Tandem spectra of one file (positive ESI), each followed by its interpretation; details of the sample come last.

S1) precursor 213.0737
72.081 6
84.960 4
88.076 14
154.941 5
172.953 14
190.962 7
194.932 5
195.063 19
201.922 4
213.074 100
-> Neutral losses: H2O to 195.063. No formula scored well. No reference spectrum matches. Retention time: 0.5 min.

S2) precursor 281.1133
120.081 100 C8H10N+ (C5H7NO5 lost)
121.085 2
122.071 14
138.022 23
150.077 4
218.984 2
253.166 3
-> Tentatively H-phe-asp-oh, NC(Cc1ccccc1)C(=O)NC(CC(=O)O)C(=O)O or a related isomer (C13H16N2O5, [M+H]+). Likely class: Carboxylic acids and derivatives. Retention time: 0.5 min.
Candidates for C13H16N2O5 [M+H]+, with the chance of each: H-phe-asp-oh, NC(Cc1ccccc1)C(=O)NC(CC(=O)O)C(=O)O (0.65); something else (0.35)

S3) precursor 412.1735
56.912 4
64.007 4
86.096 23 C5H12N+
98.918 5
104.107 95 C5H14NO+
184.074 100 C5H15NO4P+
237.728 5
412.173 10 C16H31NO9P+ (precursor)
-> Tentatively the lipid LPC 8:2;O2 (C16H30NO9P, [M+H]+). Retention time: 0.5 min.

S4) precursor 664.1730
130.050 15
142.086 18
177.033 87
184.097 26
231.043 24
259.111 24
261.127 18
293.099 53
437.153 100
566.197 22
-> Neutral losses: H3PO4 to 566.197. Low-mass fragments fit 142.086 C7H12NO2+, 130.050 C5H8NO3+. No formula scored well. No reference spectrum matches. Retention time: 0.5 min.

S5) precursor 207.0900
66.998 5
69.043 5
71.049 35 C4H7O+ (C5H4N4O lost)
137.046 100 C5H5N4O+ (C4H6O lost)
149.060 26
166.054 44
184.969 31
207.087 81 C9H11N4O2+ (precursor)
-> C9H11N4O2+; most likely C9H10N4O2 as [M+H]+. No structure assigned. Retention time: 0.5 min.

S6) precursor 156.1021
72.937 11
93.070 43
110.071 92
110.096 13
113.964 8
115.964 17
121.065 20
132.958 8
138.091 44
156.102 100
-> Neutral losses: H2O to 138.091, H2O + NH3 to 121.065, CH2O2 to 110.096. Low-mass fragments fit 138.091 C8H12NO+, 110.096 C7H12N+, 110.071 C5H8N3+, 93.070 C7H9+. Often a marker: 110.071 (histidine immonium); isomers are possible. No formula scored well. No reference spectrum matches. Retention time: 0.4 min.

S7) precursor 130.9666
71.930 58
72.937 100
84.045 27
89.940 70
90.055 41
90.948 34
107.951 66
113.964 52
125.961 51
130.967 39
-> Reads as iron adduct ion (FeC2H5NO2+). Retention time: 0.6 min.

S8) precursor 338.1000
55.023 5
62.060 23 C2H8NO+
81.034 39 C5H5O+
138.022 8
197.081 100 C10H13O4+ (C2H8NO4P lost)
288.873 6
-> C12H21NO8P+; most likely C12H20NO8P as [M+H]+. No structure assigned. Retention time: 0.4 min.
Candidates for C12H20NO8P [M+H]+, with the chance of each: NCCOP(=O)(O)OCC(O)COC(=O)CCc1ccco1 (in silico) (0.10); NCCOP(=O)(O)OCC(CO)OC(=O)CCc1ccco1 (in silico) (0.06); something else (0.84)

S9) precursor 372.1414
86.096 22 C5H12N+
101.859 6
104.107 100 C5H14NO+
118.890 6
184.073 99 C5H15NO4P+ (C8H12O5 lost)
184.096 11 C9H14NO3+ (C4H13O6P lost)
216.978 22
220.996 7
227.216 7
372.140 10 C13H27NO9P+ (precursor)
-> C13H27NO9P+; most likely C13H26NO9P as [M+H]+. No structure assigned. Likely class: Glycerophospholipids. Retention time: 0.5 min.

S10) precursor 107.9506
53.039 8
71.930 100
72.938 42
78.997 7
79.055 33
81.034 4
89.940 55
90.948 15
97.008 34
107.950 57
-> Likely inorganic or metal-containing ion. Retention time: 0.7 min.

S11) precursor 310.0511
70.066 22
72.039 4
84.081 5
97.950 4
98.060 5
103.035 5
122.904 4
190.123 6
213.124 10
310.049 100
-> Low-mass fragments fit 98.060 C5H8NO+, 84.081 C5H10N+, 70.066 C4H8N+. Often a marker: 84.081 (lysine or pipecolate immonium), 70.066 (proline immonium); isomers are possible. No formula scored well. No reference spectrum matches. Retention time: 0.5 min.

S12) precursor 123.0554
64.928 1
67.055 3 C5H7+ (CN2O lost)
80.050 12 C5H6N+ (HNCO lost)
81.034 2 C5H5O+ (CH2N2 lost)
95.049 3
95.086 2
96.045 4 C5H6NO+ (HCN lost)
97.008 4
106.029 1 C6H4NO+ (NH3 lost)
123.055 100 C6H7N2O+ (precursor)
-> [M+H]+ of C6H6N2O, probably Nicotinamide, NC(=O)c1cccnc1. Likely class: Pyridines and derivatives. Retention time: 0.8 min.
Candidates for C6H6N2O [M+H]+, with the chance of each: Nicotinamide, NC(=O)c1cccnc1 (0.90); something else (0.10)

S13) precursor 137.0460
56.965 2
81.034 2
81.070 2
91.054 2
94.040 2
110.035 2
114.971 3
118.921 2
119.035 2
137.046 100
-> C5H5N4O+; most likely C5H4N4O as [M+H]+. No structure assigned. Retention time: 0.8 min.

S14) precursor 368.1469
60.081 2
86.097 19 C5H12N+
104.107 100 C5H14NO+
111.044 6 C6H7O2+
125.000 3
184.074 84 C5H15NO4P+ (C9H12O4 lost)
192.981 3
236.970 7
265.101 3
368.147 15 C14H27NO8P+ (precursor)
-> Ion formula probably C14H27NO8P+. Another ion of the same compound would help confirm this. Retention time: 0.4 min.

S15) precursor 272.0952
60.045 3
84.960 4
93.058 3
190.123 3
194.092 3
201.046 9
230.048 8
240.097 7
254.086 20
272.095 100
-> Neutral losses: H2O to 254.086, C3H6 to 230.048. Low-mass fragments fit 60.045 C2H6NO+. Tentative formulas, best first: C12H18NO4S+ (score 0.36, explains 57%). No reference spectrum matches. Retention time: 0.5 min.

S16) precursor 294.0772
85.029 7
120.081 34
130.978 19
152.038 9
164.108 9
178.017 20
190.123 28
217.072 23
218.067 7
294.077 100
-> Low-mass fragments fit 85.029 C4H5O2+. No formula scored well. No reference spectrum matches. Retention time: 0.5 min.

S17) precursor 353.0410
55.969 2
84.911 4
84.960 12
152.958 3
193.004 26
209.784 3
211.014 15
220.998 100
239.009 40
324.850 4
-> Neutral losses: C5H8O4 to 220.998. Tentative formulas, best first: C12H14N2NaO7S+ (score 0.60, explains 80%). If right, neutral C12H14N2O7S, [M+Na]+. Under C12H14N2NaO7S+: main product ions: 239.009 C7H8N2NaO4S+, 220.998 C7H6N2NaO3S+, 193.004 C6H6N2NaO2S+. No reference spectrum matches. Retention time: 0.4 min.

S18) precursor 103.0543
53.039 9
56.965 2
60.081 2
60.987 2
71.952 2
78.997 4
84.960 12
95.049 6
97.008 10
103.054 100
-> The ion is C8H7+. This scan alone may not settle the call. Retention time: 0.5 min.

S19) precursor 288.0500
70.065 4
85.028 4 C4H5O2+
101.882 5
106.946 5
127.040 5
138.022 7
163.039 100 C9H7O3+ (C5H3NO3 lost)
186.796 4
255.882 5
270.042 24
-> Ion formula probably C14H10NO6+. This scan alone may not settle the call. Retention time: 0.5 min.

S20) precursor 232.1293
58.066 5 C3H8N+ (C6H10N2O4 lost)
70.065 10 C4H8N+ (C5H10N2O4 lost)
86.060 20 C4H8NO+ (C5H10N2O3 lost)
86.097 16 C5H12N+ (C4H6N2O4 lost)
90.055 13 C3H8NO2+ (C6H10N2O2 lost)
132.077 24 C4H10N3O2+ (C5H8O2 lost)
144.092 12
154.098 4 C7H12N3O+ (C2H6O3 lost)
200.103 100 C8H14N3O3+ (CH4O lost)
232.129 64 C9H18N3O4+ (precursor)
-> C9H18N3O4+; most likely C9H17N3O4 as [M+H]+. No structure assigned. Likely class: Carboxylic acids and derivatives. Retention time: 0.4 min.

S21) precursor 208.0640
57.034 4
84.081 4 C5H10N+ (C2H4O4S lost)
108.011 9 C2H6NO2S+ (C5H8O2 lost)
120.081 7
149.060 8
152.038 21 C4H10NO3S+ (C3H4O lost)
166.054 100 C5H12NO3S+ (C2H2O lost)
185.926 8
203.938 4
208.064 59 C7H14NO4S+ (precursor)
-> Ion formula probably C7H14NO4S+. Another ion of the same compound would help confirm this. Retention time: 0.5 min.

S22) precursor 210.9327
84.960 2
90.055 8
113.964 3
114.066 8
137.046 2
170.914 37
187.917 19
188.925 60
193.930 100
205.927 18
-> Likely inorganic or metal-containing ion. Retention time: 0.4 min.

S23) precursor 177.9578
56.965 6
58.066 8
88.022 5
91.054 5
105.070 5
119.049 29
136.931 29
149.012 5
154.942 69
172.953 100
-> Likely inorganic or metal-containing ion. Retention time: 0.6 min.

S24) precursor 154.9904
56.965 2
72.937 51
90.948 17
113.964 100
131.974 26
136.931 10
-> Likely inorganic or metal-containing ion. Retention time: 0.7 min.

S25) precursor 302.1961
62.060 9 C2H8NO+
81.070 4 C6H9+
102.091 100 C5H12NO+
123.117 25 C9H15+ (C6H13NO5 lost)
128.107 3
207.266 2
302.196 37 C15H28NO5+ (precursor)
-> Tentatively CC1(C)CC(OC(=O)CCC(=O)O)CC(C)(C)N1CCO (C15H27NO5, [M+H]+). Retention time: 0.6 min.
Candidates for C15H27NO5 [M+H]+, with the chance of each: CC1(C)CC(OC(=O)CCC(=O)O)CC(C)(C)N1CCO (0.65); CC1(C)CC(O)CC(C)(C)N1CCOC(=O)CCC(=O)O (0.05); CCON1C(C)(C)CC(OC(=O)CCC(=O)O)CC1(C)C (0.04); CC(O)N1C(C)(C)CC(OC(=O)CCC(=O)O)CC1(C)C (0.03); something else (0.23)

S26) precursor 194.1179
58.066 19 C3H8N+ (C8H8O2 lost)
107.049 4 C7H7O+ (C4H9NO lost)
135.044 66 C8H7O2+ (C3H9N lost)
136.047 2
170.914 19
188.925 34
194.118 100 C11H16NO2+ (precursor)
-> Tentatively (4-carboxyphenyl)methyl-trimethylazanium, C[N+](C)(C)Cc1ccc(C(=O)O)cc1 or a related isomer (C11H16NO2, [M]+). Likely class: Benzene and substituted derivatives. Retention time: 0.7 min.
Candidates for C11H16NO2 [M]+, with the chance of each: (4-carboxyphenyl)methyl-trimethylazanium, C[N+](C)(C)Cc1ccc(C(=O)O)cc1 (0.39); (3-carboxyphenyl)methyl-trimethylazanium, C[N+](C)(C)Cc1cccc(C(=O)O)c1 (0.03); something else (0.58)

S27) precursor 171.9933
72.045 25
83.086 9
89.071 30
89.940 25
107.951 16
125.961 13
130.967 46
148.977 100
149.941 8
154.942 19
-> Likely inorganic or metal-containing ion. Retention time: 0.6 min.

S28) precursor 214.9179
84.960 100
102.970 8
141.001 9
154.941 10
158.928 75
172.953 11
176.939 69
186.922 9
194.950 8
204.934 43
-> Likely inorganic or metal-containing ion. Retention time: 0.7 min.

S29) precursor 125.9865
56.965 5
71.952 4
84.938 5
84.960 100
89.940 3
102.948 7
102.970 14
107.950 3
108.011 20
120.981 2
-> Likely inorganic or metal-containing ion. Retention time: 0.7 min.

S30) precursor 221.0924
90.055 37 C3H8NO2+ (C8H5NO lost)
130.065 15 C9H8N+ (C2H5NO3 lost)
157.076 9 C10H9N2+ (CH2O2 + H2O lost)
158.060 34 C10H8NO+ (CH5NO2 lost)
175.087 100 C10H11N2O+ (CH2O2 lost)
184.097 8
197.952 20
202.107 10
215.963 9
221.093 22 C11H13N2O3+ (precursor)
-> Tentatively Oxindolylalanine, NC(CC1C(=O)Nc2ccccc21)C(=O)O (C11H12N2O3, [M+H]+). Retention time: 0.5 min.
Candidates for C11H12N2O3 [M+H]+, with the chance of each: Oxindolylalanine, NC(CC1C(=O)Nc2ccccc21)C(=O)O (0.56); 2-(3-amino-2-oxo-3,4-dihydro-1H-quinolin-4-yl)acetic acid, NC1C(=O)Nc2ccccc2C1CC(=O)O (0.04); 2-amino-3-(3-hydroxyindol-3-yl)propanoic acid, NC(CC1(O)C=Nc2ccccc21)C(=O)O (0.04); O=C(O)C1CC2(O)c3ccccc3NC2N1 (0.04); something else (0.32)

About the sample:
Sample origin: Mus musculus
MS platform: Q Exactive
Preparation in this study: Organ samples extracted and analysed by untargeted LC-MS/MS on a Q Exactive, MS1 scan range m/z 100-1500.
Sex: female
Material: heart
Project: ABX 3D Mouse Plates 22-28
Tags: 3DMouse
